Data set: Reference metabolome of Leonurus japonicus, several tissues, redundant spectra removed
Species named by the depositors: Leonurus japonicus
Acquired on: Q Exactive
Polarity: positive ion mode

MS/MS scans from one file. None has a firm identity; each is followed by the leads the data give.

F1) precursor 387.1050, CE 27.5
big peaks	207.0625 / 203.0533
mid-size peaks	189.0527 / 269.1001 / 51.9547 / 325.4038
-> Best ion formula, uncertain: C18H20NaO8+. Confidence 0.52.
Assigned peaks: 189.0527 C9H10NaO3+ | 203.0533 C6H12NaO6+ | 207.0625 C9H12NaO4+

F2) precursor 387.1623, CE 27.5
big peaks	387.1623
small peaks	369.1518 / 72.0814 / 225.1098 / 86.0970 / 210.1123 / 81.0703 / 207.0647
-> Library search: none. No formula scored well. Losses from the precursor: H2O to 369.1518, C6H10O5 to 225.1098. Small ions: 86.0970 C5H12N+, 81.0703 C6H9+, 72.0814 C4H10N+. Possible markers: 86.0970 (leucine or isoleucine immonium).

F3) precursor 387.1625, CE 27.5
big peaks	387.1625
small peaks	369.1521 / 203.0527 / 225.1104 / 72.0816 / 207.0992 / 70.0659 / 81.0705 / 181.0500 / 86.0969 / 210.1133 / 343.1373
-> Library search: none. No formula scored well. Losses from the precursor: H2O to 369.1521, C6H10O5 to 225.1104, C6H12O6 to 207.0992. Small ions: 86.0969 C5H12N+, 81.0705 C6H9+.

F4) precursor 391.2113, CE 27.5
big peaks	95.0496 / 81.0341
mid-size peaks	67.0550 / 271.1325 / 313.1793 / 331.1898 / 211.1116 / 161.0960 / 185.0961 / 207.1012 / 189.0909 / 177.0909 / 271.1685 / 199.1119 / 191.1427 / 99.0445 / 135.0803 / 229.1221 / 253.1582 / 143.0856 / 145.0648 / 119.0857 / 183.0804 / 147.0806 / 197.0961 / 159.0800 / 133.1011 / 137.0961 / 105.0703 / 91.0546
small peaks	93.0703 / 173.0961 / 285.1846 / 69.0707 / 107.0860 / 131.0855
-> C22H31O6+; most likely C22H30O6 as [M+H]+. No structure assigned. Confidence 0.84.
Assigned peaks: 67.0550 C5H7+ | 69.0707 C5H9+ | 81.0341 C5H5O+ | 91.0546 C7H7+ | 93.0703 C7H9+ | 95.0496 C6H7O+ | 99.0445 C5H7O2+ | 105.0703 C8H9+ | 107.0860 C8H11+ | 119.0857 C9H11+ | 131.0855 C10H11+ | 133.1011 C10H13+ | 135.0803 C9H11O+ | 137.0961 C9H13O+ | 143.0856 C11H11+ | 145.0648 C10H9O+ | 147.0806 C10H11O+ | 159.0800 C11H11O+ | 161.0960 C11H13O+ | 173.0961 C12H13O+ | 177.0909 C11H13O2+ | 183.0804 C13H11O+ | 185.0961 C13H13O+ | 189.0909 C12H13O2+ | 191.1427 C13H19O+ | 197.0961 C14H13O+ | 199.1119 C14H15O+ | 207.1012 C12H15O3+ | 211.1116 C15H15O+ | 229.1221 C15H17O2+ | 253.1582 C18H21O+ | 271.1325 C17H19O3+ | 285.1846 C19H25O2+ | 313.1793 C20H25O3+ | 331.1898 C20H27O4+

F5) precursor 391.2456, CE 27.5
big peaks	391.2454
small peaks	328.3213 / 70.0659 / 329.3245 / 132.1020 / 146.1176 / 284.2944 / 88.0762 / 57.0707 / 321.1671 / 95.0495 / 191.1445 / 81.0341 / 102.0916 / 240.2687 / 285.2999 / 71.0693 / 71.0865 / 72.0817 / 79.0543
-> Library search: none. No formula scored well. Small ions: 146.1176 C7H16NO2+, 132.1020 C6H14NO2+, 102.0916 C5H12NO+, 95.0495 C6H7O+, 88.0762 C4H10NO+, 81.0341 C5H5O+, 79.0543 C6H7+.

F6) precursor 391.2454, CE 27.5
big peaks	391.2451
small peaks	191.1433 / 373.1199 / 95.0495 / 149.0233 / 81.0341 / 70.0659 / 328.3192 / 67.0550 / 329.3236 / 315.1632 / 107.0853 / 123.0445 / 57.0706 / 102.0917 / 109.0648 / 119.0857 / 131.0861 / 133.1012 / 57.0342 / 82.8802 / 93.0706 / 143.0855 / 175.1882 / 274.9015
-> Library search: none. No formula scored well. Small ions: 143.0855 C11H11+, 133.1012 C10H13+, 131.0861 C10H11+, 123.0445 C7H7O2+, 119.0857 C9H11+, 109.0648 C7H9O+, 107.0853 C8H11+, 102.0917 C5H12NO+, 95.0495 C6H7O+, 93.0706 C7H9+, 81.0341 C5H5O+.

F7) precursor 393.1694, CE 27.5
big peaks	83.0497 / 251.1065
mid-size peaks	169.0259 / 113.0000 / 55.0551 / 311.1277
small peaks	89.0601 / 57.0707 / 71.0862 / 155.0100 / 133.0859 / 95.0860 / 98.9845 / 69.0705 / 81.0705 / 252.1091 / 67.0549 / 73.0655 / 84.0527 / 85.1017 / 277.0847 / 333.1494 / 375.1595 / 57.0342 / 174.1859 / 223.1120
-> Best ion formula, uncertain: C24H25O5+. Confidence 0.84.
Assigned peaks: 55.0551 C4H7+ | 57.0707 C4H9+ | 83.0497 C5H7O+ | 251.1065 C17H15O2+ | 311.1277 C19H19O4+

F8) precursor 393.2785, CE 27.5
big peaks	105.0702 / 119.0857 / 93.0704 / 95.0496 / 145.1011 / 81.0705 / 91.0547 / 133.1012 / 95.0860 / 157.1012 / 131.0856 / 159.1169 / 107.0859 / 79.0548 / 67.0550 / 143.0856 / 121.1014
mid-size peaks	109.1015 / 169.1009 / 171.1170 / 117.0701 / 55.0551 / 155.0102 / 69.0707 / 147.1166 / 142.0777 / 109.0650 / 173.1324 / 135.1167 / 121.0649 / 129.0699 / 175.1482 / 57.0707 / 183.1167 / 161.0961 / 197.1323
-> C27H37O2+; most likely C27H36O2 as [M+H]+. No structure assigned. Likely class: Prenol lipids. Confidence 0.74.
Possible structures for C27H36O2 [M+H]+ (probability): 3-hydroxy-10'-apo-alpha-carotenal, CC(C=CC=O)=CC=CC=C(C)C=CC=C(C)C=CC1C(C)=CC(O)CC1(C)C 0.37 | none of these 0.63
Assigned peaks: 55.0551 C4H7+ | 57.0707 C4H9+ | 67.0550 C5H7+ | 69.0707 C5H9+ | 79.0548 C6H7+ | 81.0705 C6H9+ | 91.0547 C7H7+ | 93.0704 C7H9+ | 95.0496 C6H7O+ | 95.0860 C7H11+ | 105.0702 C8H9+ | 107.0859 C8H11+ | 109.0650 C7H9O+ | 109.1015 C8H13+ | 117.0701 C9H9+ | 119.0857 C9H11+ | 121.0649 C8H9O+ | 121.1014 C9H13+ | 129.0699 C10H9+ | 131.0856 C10H11+ | 133.1012 C10H13+ | 135.1167 C10H15+ | 142.0777 C11H10+• | 143.0856 C11H11+ | 145.1011 C11H13+ | 147.1166 C11H15+ | 157.1012 C12H13+ | 159.1169 C12H15+ | 161.0961 C11H13O+ | 169.1009 C13H13+ | 171.1170 C13H15+ | 173.1324 C13H17+ | 175.1482 C13H19+ | 183.1167 C14H15+ | 197.1323 C15H17+
